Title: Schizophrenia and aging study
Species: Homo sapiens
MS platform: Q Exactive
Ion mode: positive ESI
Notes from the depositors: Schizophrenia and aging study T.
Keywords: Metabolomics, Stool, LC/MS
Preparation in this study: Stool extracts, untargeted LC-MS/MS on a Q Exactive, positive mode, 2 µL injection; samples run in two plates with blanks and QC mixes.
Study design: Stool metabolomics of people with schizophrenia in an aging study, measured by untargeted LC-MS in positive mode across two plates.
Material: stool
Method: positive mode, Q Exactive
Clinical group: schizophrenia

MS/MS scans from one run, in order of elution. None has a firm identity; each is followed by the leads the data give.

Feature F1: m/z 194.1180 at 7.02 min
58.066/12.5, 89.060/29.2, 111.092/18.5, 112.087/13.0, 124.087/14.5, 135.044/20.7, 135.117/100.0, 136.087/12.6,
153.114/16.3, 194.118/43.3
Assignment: Likely formula C11H15NO2 ([M+H]+, ion C11H16NO2+). This scan alone may not settle the call. Confidence 0.76.
Peaks:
58.066 C3H8N+
135.044 C8H7O2+
135.117 C10H15+
194.118 precursor

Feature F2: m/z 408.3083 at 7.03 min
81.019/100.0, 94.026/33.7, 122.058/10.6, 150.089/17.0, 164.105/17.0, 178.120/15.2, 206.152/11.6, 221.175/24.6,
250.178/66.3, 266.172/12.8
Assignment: No confident formula. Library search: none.

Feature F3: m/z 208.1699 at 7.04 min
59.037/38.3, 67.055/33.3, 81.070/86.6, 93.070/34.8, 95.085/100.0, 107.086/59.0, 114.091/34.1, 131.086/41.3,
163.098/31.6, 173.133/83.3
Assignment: Tentative composition C13H22NO+. Confidence 0.53.
Peaks:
67.055 C5H7+
81.070 C6H9+
93.070 C7H9+
95.085 C7H11+
107.086 C8H11+
114.091 C6H12NO+
131.086 C10H11+
173.133 C13H17+

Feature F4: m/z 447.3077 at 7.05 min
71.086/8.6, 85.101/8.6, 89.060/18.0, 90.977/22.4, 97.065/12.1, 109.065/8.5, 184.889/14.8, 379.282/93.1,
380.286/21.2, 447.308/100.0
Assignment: Likely formula C25H44O5 ([M+Na]+, ion C25H44NaO5+). Another ion of the same compound would help confirm this. Confidence 0.85.
Peaks:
71.086 C5H11+
85.101 C6H13+
97.065 C6H9O+
109.065 C7H9O+
379.282 C21H40NaO4+
447.308 precursor

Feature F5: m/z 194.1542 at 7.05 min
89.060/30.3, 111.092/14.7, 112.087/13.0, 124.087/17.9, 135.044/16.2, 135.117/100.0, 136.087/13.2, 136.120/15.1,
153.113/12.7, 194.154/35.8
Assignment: Tentative composition C12H20NO+. This scan alone may not settle the call.

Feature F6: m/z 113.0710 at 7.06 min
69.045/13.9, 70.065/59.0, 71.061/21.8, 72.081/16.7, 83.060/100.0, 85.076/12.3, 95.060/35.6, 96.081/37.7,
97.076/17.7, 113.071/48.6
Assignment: Likely formula C5H8N2O ([M+H]+, ion C5H9N2O+). Confidence 0.76.
Peaks:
69.045 C3H5N2+
70.065 C4H8N+
71.061 C3H7N2+
83.060 C4H7N2+
85.076 C4H9N2+
95.060 C5H7N2+
113.071 precursor

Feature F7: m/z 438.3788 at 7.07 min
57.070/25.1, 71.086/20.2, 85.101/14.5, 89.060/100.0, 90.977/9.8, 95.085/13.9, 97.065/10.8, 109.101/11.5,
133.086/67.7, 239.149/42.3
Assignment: Likely formula C23H48O6 ([M+NH4]+, ion C23H52NO6+). Likely class: Organooxygen compounds. Confidence 0.82.
Peaks:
57.070 C4H9+
71.086 C5H11+
85.101 C6H13+
95.085 C7H11+
97.065 C6H9O+
109.101 C8H13+
239.149 C10H23O6+
Ranked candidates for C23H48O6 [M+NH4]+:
2-[2-[2-[2-(2-tridecoxyethoxy)ethoxy]ethoxy]ethoxy]ethanol, CCCCCCCCCCCCCOCCOCCOCCOCCOCCO 13%
CCCCCCCCCCCC(C)OCCOCCOCCOCCOCCO (in silico) 8%
CCCCCCCC(CCCCC)OCCOCCOCCOCCOCCO 3%
something else 76%

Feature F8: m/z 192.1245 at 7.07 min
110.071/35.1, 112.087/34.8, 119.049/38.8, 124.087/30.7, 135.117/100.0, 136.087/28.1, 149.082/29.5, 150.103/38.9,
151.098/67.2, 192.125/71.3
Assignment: Tentative composition C9H14N5+. Confidence 0.88.
Peaks:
110.071 C5H8N3+
112.087 C5H10N3+
124.087 C6H10N3+
136.087 C7H10N3+
149.082 C7H9N4+
150.103 C8H12N3+
151.098 C7H11N4+
192.125 precursor

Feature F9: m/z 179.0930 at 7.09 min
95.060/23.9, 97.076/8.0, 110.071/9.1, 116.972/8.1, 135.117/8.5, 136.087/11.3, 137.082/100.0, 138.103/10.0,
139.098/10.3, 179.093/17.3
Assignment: Likely formula C8H10N4O ([M+H]+, ion C8H11N4O+). Confidence 0.83.
Peaks:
95.060 C5H7N2+
97.076 C5H9N2+
110.071 C5H8N3+
136.087 C7H10N3+
137.082 C6H9N4+
179.093 precursor

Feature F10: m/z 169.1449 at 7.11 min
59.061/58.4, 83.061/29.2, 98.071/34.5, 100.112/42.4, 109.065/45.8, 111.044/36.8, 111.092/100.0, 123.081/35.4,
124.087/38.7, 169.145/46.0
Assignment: Likely formula C8H16N4 ([M+H]+, ion C8H17N4+). Confidence 0.81.
Peaks:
59.061 C2H7N2+
83.061 C4H7N2+
98.071 C4H8N3+
100.112 C6H14N+
111.092 C6H11N2+
124.087 C6H10N3+
169.145 precursor

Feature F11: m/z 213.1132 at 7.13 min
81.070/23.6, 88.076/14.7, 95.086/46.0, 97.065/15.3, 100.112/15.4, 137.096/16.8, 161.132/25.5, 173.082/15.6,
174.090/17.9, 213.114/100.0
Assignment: Mass differences fit C5H8O4 to 81.070. Small ions: 173.082 C9H9N4+, 137.096 C9H13O+, 97.065 C6H9O+, 95.086 C7H11+, 88.076 C4H10NO+, 81.070 C6H9+. No confident formula. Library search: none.

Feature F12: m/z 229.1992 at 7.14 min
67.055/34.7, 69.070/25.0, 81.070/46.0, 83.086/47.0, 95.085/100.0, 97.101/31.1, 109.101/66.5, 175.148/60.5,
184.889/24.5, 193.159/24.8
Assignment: Likely formula C13H25NO2 ([M+H]+, ion C13H26NO2+). What was isolated is the M+1 isotope of that ion. Confidence 0.80.

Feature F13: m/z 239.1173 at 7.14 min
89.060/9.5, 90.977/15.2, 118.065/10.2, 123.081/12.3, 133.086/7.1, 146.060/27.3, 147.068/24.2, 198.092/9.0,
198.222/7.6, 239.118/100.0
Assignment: Tentative composition C15H15N2O+. This scan alone may not settle the call. Confidence 0.70.
Peaks:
118.065 C8H8N+
123.081 C8H11O+
146.060 C9H8NO+
147.068 C9H9NO+•
198.092 C13H12NO+
239.118 precursor

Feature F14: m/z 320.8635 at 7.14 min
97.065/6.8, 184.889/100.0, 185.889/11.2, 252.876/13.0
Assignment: Reads as inorganic or metal-containing ion. Confidence 0.80.

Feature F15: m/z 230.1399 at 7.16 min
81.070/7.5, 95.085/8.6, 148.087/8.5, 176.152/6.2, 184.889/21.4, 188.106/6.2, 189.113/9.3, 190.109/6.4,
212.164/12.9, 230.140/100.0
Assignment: Tentative composition C12H16N5+. This spectrum alone may not be enough to confirm it.

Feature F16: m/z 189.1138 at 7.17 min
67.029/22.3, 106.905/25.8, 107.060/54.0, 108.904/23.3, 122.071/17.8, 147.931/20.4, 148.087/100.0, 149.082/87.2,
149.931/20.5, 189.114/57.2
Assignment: Tentative composition C10H13N4+. Confidence 0.69.
Peaks:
67.029 C3H3N2+
107.060 C6H7N2+
122.071 C6H8N3+
148.087 C8H10N3+
149.082 C7H9N4+
189.114 precursor

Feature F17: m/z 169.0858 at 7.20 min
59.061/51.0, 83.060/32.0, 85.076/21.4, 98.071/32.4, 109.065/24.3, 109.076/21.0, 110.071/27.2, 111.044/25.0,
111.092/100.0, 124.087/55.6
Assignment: Mass differences fit C2H4O2 to 109.065. Small ions: 124.087 C6H10N3+, 111.092 C6H11N2+, 111.044 C6H7O2+, 110.071 C5H8N3+, 109.076 C6H9N2+, 109.065 C7H9O+, 98.071 C4H8N3+, 59.061 C2H7N2+. Commonly read as 110.071 (histidine immonium), though other structures fit. No confident formula. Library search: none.

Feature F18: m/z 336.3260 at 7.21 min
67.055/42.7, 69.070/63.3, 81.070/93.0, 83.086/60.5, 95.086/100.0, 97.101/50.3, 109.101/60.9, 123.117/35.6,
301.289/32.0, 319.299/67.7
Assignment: A weak lead: FA 22:2 amide, C22H41NO, [M+H]+. Confidence 0.92.
Peaks:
67.055 C5H7+
69.070 C5H9+
81.070 C6H9+
83.086 C6H11+
95.086 C7H11+
97.101 C7H13+
109.101 C8H13+
123.117 C9H15+
301.289 C22H37+
319.299 C22H39O+

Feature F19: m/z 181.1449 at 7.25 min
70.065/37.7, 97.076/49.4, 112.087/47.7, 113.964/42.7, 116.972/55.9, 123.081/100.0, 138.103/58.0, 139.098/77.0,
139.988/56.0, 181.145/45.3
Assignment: Tentative composition C9H17N4+. This spectrum alone may not be enough to confirm it. Confidence 0.79.
Peaks:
70.065 C4H8N+
97.076 C5H9N2+
112.087 C5H10N3+
138.103 C7H12N3+
139.098 C6H11N4+
181.145 precursor

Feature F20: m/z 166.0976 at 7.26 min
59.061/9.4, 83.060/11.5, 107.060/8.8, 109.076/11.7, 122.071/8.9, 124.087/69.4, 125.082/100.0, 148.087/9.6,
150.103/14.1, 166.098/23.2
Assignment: Ion formula C8H12N3O+; adduct and structure open. This scan alone may not settle the call.

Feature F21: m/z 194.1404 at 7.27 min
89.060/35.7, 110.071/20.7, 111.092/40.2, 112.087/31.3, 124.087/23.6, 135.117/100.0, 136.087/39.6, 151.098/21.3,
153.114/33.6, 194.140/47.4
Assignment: Ion formula C9H16N5+; adduct and structure open. This scan alone may not settle the call. Confidence 0.97.
Peaks:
110.071 C5H8N3+
111.092 C6H11N2+
112.087 C5H10N3+
124.087 C6H10N3+
136.087 C7H10N3+
151.098 C7H11N4+
153.114 C7H13N4+
194.140 precursor

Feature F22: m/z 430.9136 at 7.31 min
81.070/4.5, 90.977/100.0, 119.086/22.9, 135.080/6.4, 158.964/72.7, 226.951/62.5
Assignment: Reads as salt cluster ion (C6H6O12Na7+). Confidence 0.84.

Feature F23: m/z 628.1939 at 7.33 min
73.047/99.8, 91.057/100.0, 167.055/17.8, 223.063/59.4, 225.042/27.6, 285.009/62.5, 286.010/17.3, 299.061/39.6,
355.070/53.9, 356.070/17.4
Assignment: No confident formula. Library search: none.

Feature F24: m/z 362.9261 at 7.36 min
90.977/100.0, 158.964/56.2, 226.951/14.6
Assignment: Reads as salt cluster ion (C5H5O10Na6+). Confidence 0.94.

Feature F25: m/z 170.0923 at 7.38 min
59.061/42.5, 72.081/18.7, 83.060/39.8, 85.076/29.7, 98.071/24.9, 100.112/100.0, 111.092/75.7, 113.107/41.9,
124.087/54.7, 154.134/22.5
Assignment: Likely formula C7H11N3O2 ([M+H]+, ion C7H12N3O2+). Confidence 0.79.
Peaks:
59.061 C2H7N2+
72.081 C4H10N+
83.060 C4H7N2+
85.076 C4H9N2+
98.071 C4H8N3+
111.092 C6H11N2+
124.087 C6H10N3+
Ranked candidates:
1-Methyl-L-histidine, Cn1cnc(CC(N)C(=O)O)c1 as [M+H]+ 6%
3-methylhistidine, C[n+]1c[nH]cc1CC(N)C(=O)O as [M+H]+ 6%
2-(1H-imidazol-5-ylmethylamino)propanoic acid, CC(NCc1cnc[nH]1)C(=O)O as [M+H]+ 4%
something else 84%

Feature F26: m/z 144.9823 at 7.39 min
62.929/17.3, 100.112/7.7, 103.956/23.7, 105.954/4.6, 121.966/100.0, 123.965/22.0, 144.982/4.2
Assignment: Reads as inorganic or metal-containing ion. Confidence 0.80.

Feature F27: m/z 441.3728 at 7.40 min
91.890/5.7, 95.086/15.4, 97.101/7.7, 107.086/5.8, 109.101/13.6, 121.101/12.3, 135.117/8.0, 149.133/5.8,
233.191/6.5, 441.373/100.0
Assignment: Likely formula C30H48O2 ([M+H]+, ion C30H49O2+). Likely class: Prenol lipids. Confidence 0.84.
Peaks:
95.086 C7H11+
97.101 C7H13+
107.086 C8H11+
109.101 C8H13+
121.101 C9H13+
135.117 C10H15+
149.133 C11H17+
233.191 C16H25O+
441.373 precursor
Ranked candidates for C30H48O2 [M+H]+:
11-oxo-beta-amyrin, CC1(C)CCC2(C)CCC3(C)C(=CC(=O)C4C5(C)CCC(O)C(C)(C)C5CCC43C)C2C1 18%
11-oxo-alpha-amyrin, CC1CCC2(C)CCC3(C)C(=CC(=O)C4C5(C)CCC(O)C(C)(C)C5CCC43C)C2C1C 11%
something else 71%

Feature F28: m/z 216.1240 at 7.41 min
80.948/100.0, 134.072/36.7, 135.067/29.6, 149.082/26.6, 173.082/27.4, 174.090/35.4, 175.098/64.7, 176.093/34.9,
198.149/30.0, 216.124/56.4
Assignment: Tentative composition C11H14N5+. This spectrum alone may not be enough to confirm it. Confidence 0.64.
Peaks:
134.072 C7H8N3+
135.067 C6H7N4+
149.082 C7H9N4+
173.082 C9H9N4+
174.090 C9H10N4+•
175.098 C9H11N4+
176.093 C8H10N5+
216.124 precursor

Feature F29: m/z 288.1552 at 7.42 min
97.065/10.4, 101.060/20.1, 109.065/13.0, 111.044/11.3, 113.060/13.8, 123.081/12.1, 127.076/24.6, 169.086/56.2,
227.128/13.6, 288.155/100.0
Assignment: Tentative composition C12H22N3O5+. Confidence 0.60.
Peaks:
97.065 C6H9O+
101.060 C5H9O2+
109.065 C7H9O+
111.044 C6H7O2+
113.060 C6H9O2+
123.081 C8H11O+
127.076 C7H11O2+
169.086 C9H13O3+
288.155 precursor

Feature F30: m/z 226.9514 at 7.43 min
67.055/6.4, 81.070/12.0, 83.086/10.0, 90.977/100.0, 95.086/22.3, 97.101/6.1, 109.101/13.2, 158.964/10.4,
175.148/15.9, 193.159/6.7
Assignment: Reads as salt cluster ion (C3HO4F3Na3+). Confidence 0.95.
